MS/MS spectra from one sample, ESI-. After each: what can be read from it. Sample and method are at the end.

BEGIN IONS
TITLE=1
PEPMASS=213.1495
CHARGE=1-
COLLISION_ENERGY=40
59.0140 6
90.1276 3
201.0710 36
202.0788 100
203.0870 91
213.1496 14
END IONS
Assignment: Ion formula probably C12H21O3-. Much of the strong signal is not assigned to this ion. Retention time: 33 s.

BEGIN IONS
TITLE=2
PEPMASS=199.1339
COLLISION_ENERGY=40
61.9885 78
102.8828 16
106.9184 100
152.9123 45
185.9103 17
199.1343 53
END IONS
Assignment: The ion is C11H19O3-. Much of the strong signal is not assigned to this ion. The spectrum may be mixed. Retention time: 35 s.

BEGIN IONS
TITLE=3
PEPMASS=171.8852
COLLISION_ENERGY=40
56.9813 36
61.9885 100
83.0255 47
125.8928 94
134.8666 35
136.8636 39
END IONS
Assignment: Likely inorganic or metal-containing ion. Retention time: 35 s.

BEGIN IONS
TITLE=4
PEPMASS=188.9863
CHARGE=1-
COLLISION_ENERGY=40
56.0541 16
70.4769 17
109.0296 100 C6H5O2- (loss of SO3)
155.1099 15
END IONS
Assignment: C6H5O5S-; most likely C6H6O5S as [M-H]-. No structure assigned. Retention time: 39 s.
Chance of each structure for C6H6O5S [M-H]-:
  Pyrocatechol sulfate, O=S(=O)(O)Oc1ccccc1O: 10%
  Quinol sulfate, O=S(=O)(O)Oc1ccc(O)cc1: 4%
  resorcinol sulfate, O=S(=O)(O)Oc1cccc(O)c1: 3%
  none of these: 83%

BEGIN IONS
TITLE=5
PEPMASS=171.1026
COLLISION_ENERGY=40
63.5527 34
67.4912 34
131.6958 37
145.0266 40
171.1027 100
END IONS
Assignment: The ion is C9H15O3-. This scan alone may not settle the call. Retention time: 43 s.

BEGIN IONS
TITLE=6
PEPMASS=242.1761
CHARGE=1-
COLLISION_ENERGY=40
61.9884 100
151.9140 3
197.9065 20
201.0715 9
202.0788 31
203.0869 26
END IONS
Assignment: Ion formula probably C13H24NO3-. Retention time: 44 s.

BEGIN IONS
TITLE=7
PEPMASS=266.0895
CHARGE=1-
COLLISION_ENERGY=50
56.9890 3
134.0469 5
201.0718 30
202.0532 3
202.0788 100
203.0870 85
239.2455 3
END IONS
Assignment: Ion formula probably C10H12N5O4-. Much of the strong signal is not assigned to this ion. Retention time: 45 s.

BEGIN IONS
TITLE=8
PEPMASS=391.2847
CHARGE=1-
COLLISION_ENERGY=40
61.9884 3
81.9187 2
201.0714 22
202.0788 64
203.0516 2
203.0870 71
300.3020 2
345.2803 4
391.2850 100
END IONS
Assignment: The ion is C24H39O4-. This scan alone may not settle the call. Retention time: 46 s.

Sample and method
Mass spectrometer: Thermo Orbitrap Exploris 120
Study design: Intestinal epithelial cell-specific TIGAR knockout mice were compared with floxed control mice to test whether accumulation of 6-phosphogluconate and lactate seen in TIGAR-knockout cells is conserved in vivo. Colon tissue from three mice per genotype was analysed by untargeted metabolomics.
Method: QC scan range m/z 150-400
Run type: pooled QC
Run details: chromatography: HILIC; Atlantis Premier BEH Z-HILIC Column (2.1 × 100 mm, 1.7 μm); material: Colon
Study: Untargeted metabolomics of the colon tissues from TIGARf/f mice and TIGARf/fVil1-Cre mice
